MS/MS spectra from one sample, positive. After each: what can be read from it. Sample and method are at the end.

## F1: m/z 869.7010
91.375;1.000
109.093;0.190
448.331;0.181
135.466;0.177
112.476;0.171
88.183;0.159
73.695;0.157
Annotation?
Ion formula C53H98KO6+; adduct and structure open. Another ion of the same compound would help confirm this. Much of the strong signal is not assigned to this ion.

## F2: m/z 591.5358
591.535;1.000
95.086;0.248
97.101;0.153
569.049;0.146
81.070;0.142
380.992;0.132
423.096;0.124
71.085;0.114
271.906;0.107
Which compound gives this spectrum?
Best ion formula, uncertain: C38H71O4+. Likely class: Glycerolipids. (p = 0.84).
Fragment ions: 591.535 precursor; 97.101 C7H13+; 95.086 C7H11+; 81.070 C6H9+; 71.085 C5H11+

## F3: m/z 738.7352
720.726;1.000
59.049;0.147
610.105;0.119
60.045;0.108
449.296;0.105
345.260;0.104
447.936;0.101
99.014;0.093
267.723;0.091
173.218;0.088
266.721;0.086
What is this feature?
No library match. No confident formula. Mass differences fit H2O to 720.726. Low-mass fragments fit 60.045 C2H6NO+, 59.049 C3H7O+.

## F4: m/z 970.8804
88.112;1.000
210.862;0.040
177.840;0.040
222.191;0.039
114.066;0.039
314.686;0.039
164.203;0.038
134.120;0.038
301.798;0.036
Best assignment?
Best ion formula, uncertain: C62H116NO6+. Likely class: Glycerolipids. (p = 0.87).

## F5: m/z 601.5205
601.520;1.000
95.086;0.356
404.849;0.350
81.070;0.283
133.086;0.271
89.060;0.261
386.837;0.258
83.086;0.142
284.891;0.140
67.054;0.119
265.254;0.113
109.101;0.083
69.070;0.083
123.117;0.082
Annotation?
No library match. No confident formula. Low-mass fragments fit 123.117 C9H15+, 109.101 C8H13+, 95.086 C7H11+, 89.060 C4H9O2+, 83.086 C6H11+, 81.070 C6H9+, 69.070 C5H9+, 67.054 C5H7+.

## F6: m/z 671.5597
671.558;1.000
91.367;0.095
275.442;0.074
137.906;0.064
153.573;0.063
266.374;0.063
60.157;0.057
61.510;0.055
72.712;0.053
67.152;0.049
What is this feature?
Ion formula C41H76NaO5+; adduct and structure open. Another ion of the same compound would help confirm this.

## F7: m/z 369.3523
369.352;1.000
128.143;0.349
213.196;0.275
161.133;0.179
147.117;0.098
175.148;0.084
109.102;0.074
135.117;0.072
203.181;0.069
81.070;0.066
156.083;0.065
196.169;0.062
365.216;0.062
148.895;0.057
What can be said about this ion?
Best ion formula, uncertain: C27H45+. The call may need more than this one scan.

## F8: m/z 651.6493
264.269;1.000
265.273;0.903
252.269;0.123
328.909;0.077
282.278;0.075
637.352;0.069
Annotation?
A weak lead: Cer 42:1;O2, C42H83NO3, [M+H]+. The selected precursor is its M+1 isotope peak. (p = 0.57).

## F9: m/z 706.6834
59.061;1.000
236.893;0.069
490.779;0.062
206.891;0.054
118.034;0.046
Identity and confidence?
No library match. Candidate ion formulas, none certain: C44H88N3O3+ (score 0.34, explains 51%). Low-mass fragments fit 59.061 C2H7N2+.

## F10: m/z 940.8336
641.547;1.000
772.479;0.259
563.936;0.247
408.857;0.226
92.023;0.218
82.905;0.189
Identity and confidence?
Best ion formula, uncertain: C60H110NO6+. Much of the strong signal is not assigned to this ion.

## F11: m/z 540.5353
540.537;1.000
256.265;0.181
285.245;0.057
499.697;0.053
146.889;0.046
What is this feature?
Best ion formula, uncertain: C34H70NO3+. (p = 0.88).
Fragment ions: 540.537 precursor; 256.265 C16H34NO+

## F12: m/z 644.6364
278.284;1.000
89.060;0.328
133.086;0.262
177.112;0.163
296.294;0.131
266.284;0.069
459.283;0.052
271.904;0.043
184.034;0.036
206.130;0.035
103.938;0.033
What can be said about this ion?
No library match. No confident formula. Low-mass fragments fit 133.086 C6H13O3+, 89.060 C4H9O2+.

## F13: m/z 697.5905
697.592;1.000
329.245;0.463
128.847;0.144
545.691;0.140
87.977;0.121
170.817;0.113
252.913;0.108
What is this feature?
Reads as inorganic or metal-containing ion. (p = 0.65).

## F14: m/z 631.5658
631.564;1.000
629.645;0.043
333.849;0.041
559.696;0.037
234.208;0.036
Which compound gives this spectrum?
Reads as inorganic or metal-containing ion. (p = 0.65).

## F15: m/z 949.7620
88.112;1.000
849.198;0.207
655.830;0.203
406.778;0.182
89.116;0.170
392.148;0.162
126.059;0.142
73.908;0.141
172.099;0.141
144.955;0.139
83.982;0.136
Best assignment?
Ion formula C59H106KO6+; adduct and structure open. Another ion of the same compound would help confirm this. Much of the strong signal is not assigned to this ion.

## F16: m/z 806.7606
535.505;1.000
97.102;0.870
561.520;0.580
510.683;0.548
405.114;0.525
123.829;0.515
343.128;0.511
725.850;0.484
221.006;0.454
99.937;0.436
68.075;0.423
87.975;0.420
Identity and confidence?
Best ion formula, uncertain: C51H100NO5+. Much of the strong signal is not assigned to this ion.

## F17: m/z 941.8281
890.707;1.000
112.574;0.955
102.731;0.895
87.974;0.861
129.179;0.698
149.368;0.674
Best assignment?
Best ion formula, uncertain: C59H109N2O6+. Another ion of the same compound would help confirm this. Much of the strong signal is not assigned to this ion.

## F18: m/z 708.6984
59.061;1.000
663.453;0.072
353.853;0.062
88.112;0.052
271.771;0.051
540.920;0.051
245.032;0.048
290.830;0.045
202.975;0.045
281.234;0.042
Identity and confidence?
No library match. No confident formula. Low-mass fragments fit 88.112 C5H14N+, 59.061 C2H7N2+.

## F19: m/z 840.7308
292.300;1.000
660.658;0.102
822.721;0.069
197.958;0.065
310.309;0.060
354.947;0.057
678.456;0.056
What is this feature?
Probably HexCer 44:1;O2, C50H97NO8, as [M+H]+. (p = 0.80).
Fragment ions: 822.721 C50H96NO7+ loss of H2O; 660.658 C48H84+•; 292.300 C20H38N+

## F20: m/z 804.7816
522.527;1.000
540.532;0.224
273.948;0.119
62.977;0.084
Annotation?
Best ion formula, uncertain: C52H102NO4+. (p = 0.87).
Fragment ions: 522.527 C34H68NO2+
Possible structures for C52H98O4 [M+NH4]+ (probability): CCCCCC=CCC=CCCCCCCCC(=O)OC(CCCCCC)CCCCCCCCCCC(=O)OCCCCCCCCCCCCCC(C)C 13%; 2-[(Z)-octadec-9-enoyl]oxyhexadecyl (Z)-octadec-9-enoate, CCCCCCCCC=CCCCCCCCC(=O)OCC(CCCCCCCCCCCCCC)OC(=O)CCCCCCCC=CCCCCCCCC 6%; not listed 81%

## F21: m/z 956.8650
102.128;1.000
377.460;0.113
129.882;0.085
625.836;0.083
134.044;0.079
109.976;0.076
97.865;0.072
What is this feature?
Best ion formula, uncertain: C61H114NO6+. (p = 0.82).

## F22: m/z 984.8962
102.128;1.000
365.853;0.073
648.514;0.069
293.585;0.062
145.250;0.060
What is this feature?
Best ion formula, uncertain: C63H118NO6+. (p = 0.88).

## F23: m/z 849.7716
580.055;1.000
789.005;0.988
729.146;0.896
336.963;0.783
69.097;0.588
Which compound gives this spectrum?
Best ion formula, uncertain: C57H101O4+. Much of the strong signal is not assigned to this ion.

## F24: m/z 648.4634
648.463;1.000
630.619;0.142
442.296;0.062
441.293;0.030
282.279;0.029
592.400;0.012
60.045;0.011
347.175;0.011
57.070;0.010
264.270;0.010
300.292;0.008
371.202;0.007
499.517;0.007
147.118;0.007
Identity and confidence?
Ion formula C42H64O3P+; adduct and structure open. The selected precursor is its M+1 isotope peak.

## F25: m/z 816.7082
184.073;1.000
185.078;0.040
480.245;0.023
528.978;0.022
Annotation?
Probably SM 42:1;O2, C47H95N2O6P, as [M+H]+. The selected precursor is its M+1 isotope peak. (p = 0.76).

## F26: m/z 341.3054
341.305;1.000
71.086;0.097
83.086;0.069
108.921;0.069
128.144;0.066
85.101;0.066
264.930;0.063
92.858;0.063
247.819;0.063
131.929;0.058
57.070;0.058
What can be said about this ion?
Ion C21H41O3+, likely [M+H]+ of C21H40O3; structure open.

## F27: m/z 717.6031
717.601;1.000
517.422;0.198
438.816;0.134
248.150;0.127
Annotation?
Ion formula C43H82NaO6+; adduct and structure open. Another ion of the same compound would help confirm this.

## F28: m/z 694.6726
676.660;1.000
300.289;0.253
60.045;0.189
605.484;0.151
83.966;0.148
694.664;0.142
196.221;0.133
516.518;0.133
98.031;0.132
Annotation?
Probably Cer 44:1;O3, C44H87NO4, as [M+H]+. (p = 0.80).
Fragment ions: 694.664 precursor; 676.660 C44H86NO3+ loss of H2O; 300.289 C18H38NO2+; 60.045 C2H6NO+

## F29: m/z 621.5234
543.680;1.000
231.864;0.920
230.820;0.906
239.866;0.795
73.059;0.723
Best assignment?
Ion formula C37H74KO4+; adduct and structure open. Another ion of the same compound would help confirm this. Much of the strong signal is not assigned to this ion.

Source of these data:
Organism or sample type: Homo sapiens
MS platform: Thermo Q Exactive Orbitrap
Preparation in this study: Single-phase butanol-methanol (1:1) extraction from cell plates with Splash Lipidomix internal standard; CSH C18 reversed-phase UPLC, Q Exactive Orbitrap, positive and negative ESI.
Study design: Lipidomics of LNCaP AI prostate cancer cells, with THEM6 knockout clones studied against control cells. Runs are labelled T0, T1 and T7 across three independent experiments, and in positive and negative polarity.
Method: positive polarity, reversed-phase C18
Material: LNCaP AI cells
Extract: butanol-methanol (1:1)
Strain: LNCaP AI
Study: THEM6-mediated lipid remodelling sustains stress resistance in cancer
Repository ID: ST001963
